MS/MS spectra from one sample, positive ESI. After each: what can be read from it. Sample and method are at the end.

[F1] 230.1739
{[86.0941] 57 | [93.0365] 8 | [99.0807] 20 (C6H11O+) | [132.1013] 100 (C6H14NO2+ (C6H10O lost)) | [133.1031] 8 | [170.1287] 10 | [184.1662] 14 | [212.1617] 12 (C12H22NO2+ (H2O lost)) | [213.1305] 8 | [230.1713] 18 (precursor)}
Call: Ion C12H24NO3+, likely [M+H]+ of C12H23NO3; structure open. This scan alone may not settle the call. Observed at 4.2 min.

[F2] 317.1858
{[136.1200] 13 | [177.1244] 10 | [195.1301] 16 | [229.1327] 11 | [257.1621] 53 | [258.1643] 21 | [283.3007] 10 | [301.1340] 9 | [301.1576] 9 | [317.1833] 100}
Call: Ion formula probably C18H25N2O3+. This scan alone may not settle the call. Observed at 4.5 min.

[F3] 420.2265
{[81.0690] 8 (C6H9+) | [130.0650] 9 (C9H8N+) | [143.1050] 8 (C8H15O2+) | [166.0856] 29 (C9H12NO2+) | [221.1027] 9 | [235.1254] 9 | [291.1686] 31 (C16H23N2O3+) | [295.1455] 100 (C23H19+) | [296.1454] 22 | [301.1845] 11}
Call: Ion formula probably C25H30N3O3+. Observed at 4.5 min.

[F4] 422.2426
{[130.0644] 100 (C9H8N+) | [131.0690] 28 | [147.1130] 11 | [149.1286] 11 | [180.1014] 33 (C10H14NO2+) | [227.1819] 11 | [293.1841] 70 (C16H25N2O3+) | [294.1873] 14 | [295.1422] 43 (C18H19N2O2+) | [342.0978] 10}
Call: Ion C25H32N3O3+, likely [M+H]+ of C25H31N3O3; structure open. This scan alone may not settle the call. Observed at 4.6 min.

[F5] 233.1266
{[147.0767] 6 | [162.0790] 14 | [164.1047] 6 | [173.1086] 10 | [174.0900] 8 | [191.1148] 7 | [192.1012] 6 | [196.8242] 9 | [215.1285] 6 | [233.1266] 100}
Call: Ion formula C13H17N2O2+; adduct and structure open. This scan alone may not settle the call. Observed at 4.7 min.

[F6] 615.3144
{[133.0864] 14 | [188.0644] 13 (C6H10N3O4+) | [202.0837] 70 | [203.0828] 13 | [281.1594] 11 | [286.0692] 16 (C15H12NO5+) | [313.1516] 74 | [315.1656] 33 | [325.1509] 72 | [615.3116] 100 (precursor)}
Call: Tentatively Urobilinogen, CCC1=C(C)C(Cc2[nH]c(Cc3[nH]c(CC4NC(=O)C(C)=C4CC)c(C)c3CCC(=O)O)c(CCC(=O)O)c2C)NC1=O (C33H44N4O6, [M+Na]+). Class: Tetrapyrroles and derivatives. Observed at 4.8 min.
Chance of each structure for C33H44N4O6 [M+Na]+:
  Urobilinogen, CCC1=C(C)C(Cc2[nH]c(Cc3[nH]c(CC4NC(=O)C(C)=C4CC)c(C)c3CCC(=O)O)c(CCC(=O)O)c2C)NC1=O 0.53
  CCC1=C(C)C(Cc2[nH]c(Cc3[nH]c(CC4NC(=O)C(CC)=C4C)c(C)c3CCC(=O)O)c(CCC(=O)O)c2C)NC1=O 0.16
  other 0.31

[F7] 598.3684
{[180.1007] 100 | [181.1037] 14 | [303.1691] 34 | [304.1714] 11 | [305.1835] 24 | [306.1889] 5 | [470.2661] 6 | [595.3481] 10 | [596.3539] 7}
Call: Tentatively Stercobilinogen, CCC1C(=O)NC(Cc2[nH]c(Cc3[nH]c(CC4NC(=O)C(C)C4CC)c(C)c3CCC(=O)O)c(CCC(=O)O)c2C)C1C (C33H48N4O6, [M+H]+). What was isolated is the M+1 isotope of that ion. Observed at 4.8 min.

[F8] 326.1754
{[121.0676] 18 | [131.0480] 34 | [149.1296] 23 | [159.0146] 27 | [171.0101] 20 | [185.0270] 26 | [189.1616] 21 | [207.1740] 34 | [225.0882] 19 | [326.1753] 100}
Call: Ion formula probably C20H24NO3+. This scan alone may not settle the call. Observed at 5.5 min.

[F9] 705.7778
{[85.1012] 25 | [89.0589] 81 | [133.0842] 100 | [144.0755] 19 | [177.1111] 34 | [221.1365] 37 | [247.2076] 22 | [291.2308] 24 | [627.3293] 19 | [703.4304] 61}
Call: Fragments with one fitting formula: 89.0589 C4H9O2+, 85.1012 C6H13+. Possible markers: 89.0589 (polyethylene glycol unit). No formula scored well. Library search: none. Observed at 6.1 min.

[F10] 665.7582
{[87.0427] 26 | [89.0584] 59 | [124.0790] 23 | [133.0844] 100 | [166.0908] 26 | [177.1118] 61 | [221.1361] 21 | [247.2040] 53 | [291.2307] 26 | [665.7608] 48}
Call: Fragments with one fitting formula: 89.0584 C4H9O2+, 87.0427 C4H7O2+. Possible markers: 89.0584 (polyethylene glycol unit). No formula scored well. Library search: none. Observed at 6.1 min.

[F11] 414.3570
{[86.0950] 37 (C5H12N+) | [95.0840] 7 (C7H11+) | [121.0624] 7 | [132.1004] 63 (C6H14NO2+) | [149.1339] 7 | [271.1559] 11 | [350.3506] 8 | [378.3310] 7 | [396.3485] 100 | [397.3493] 37}
Call: Ion formula C24H48NO4+; adduct and structure open. Observed at 6.6 min.

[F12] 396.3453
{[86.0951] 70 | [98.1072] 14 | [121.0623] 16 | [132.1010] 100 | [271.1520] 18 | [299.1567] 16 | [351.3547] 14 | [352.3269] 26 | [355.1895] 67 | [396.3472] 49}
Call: A weak lead: FA 18:1 amide of leucine, C24H45NO3, [M+H]+. Observed at 6.6 min.

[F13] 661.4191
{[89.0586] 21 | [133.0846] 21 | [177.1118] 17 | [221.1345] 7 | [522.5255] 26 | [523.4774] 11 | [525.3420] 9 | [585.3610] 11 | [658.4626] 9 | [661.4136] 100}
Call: Fragments with one fitting formula: 89.0586 C4H9O2+. Possible markers: 89.0586 (polyethylene glycol unit). No formula scored well. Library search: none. Observed at 6.8 min.

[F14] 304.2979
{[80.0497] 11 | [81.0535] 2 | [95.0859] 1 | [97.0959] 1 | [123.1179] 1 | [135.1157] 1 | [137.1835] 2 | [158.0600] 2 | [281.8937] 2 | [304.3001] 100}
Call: Fragments with one fitting formula: 135.1157 C10H15+, 95.0859 C7H11+, 80.0497 C5H6N+. Candidate ion formulas, none certain: C21H38N+ (35% of fragment height). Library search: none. Observed at 7.0 min.

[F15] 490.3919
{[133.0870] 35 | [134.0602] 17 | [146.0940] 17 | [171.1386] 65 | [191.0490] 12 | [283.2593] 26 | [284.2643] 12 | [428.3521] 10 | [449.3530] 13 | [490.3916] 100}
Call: No formula scored well. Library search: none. Observed at 7.3 min.

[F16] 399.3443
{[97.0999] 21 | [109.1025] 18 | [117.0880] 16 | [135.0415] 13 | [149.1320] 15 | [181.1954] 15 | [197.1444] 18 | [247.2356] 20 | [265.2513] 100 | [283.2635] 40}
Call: Ion formula probably C24H47O4+. Observed at 8.3 min.

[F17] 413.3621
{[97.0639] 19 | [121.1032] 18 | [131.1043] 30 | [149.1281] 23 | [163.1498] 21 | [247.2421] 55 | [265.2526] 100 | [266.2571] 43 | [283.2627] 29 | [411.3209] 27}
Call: Ion formula probably C25H49O4+. Some main peaks are unassigned, so the spectrum may be mixed. Observed at 8.5 min.

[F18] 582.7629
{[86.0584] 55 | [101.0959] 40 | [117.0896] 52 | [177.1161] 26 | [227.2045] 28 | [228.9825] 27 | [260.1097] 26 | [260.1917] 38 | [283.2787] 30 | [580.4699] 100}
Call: Fragments with one fitting formula: 101.0959 C6H13O+, 86.0584 C4H8NO+. No formula scored well. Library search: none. Observed at 8.7 min.

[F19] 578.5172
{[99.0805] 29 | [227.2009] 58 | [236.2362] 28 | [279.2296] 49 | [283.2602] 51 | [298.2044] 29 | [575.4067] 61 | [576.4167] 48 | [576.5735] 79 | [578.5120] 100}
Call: Fragments with one fitting formula: 99.0805 C6H11O+. No formula scored well. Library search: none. Observed at 9.3 min.

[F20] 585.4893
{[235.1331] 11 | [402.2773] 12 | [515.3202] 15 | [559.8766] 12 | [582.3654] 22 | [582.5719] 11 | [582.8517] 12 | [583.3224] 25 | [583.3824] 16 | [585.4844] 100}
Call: Ion formula probably C38H65O4+. This scan alone may not settle the call. Observed at 10.3 min.

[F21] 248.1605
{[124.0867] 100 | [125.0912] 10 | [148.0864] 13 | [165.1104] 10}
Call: Candidate ion formulas, none certain: C10H22N3O4+ (71% of fragment height). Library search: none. Observed at 10.3 min.

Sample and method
Source: Homo sapiens
Acquired on: maXis impact HD
Method: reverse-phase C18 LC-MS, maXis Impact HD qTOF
Material: stool (fecal swab)
Extract: 90% ethanol-water
Data set: American Gut Phase 1 - Metabolomics
Repository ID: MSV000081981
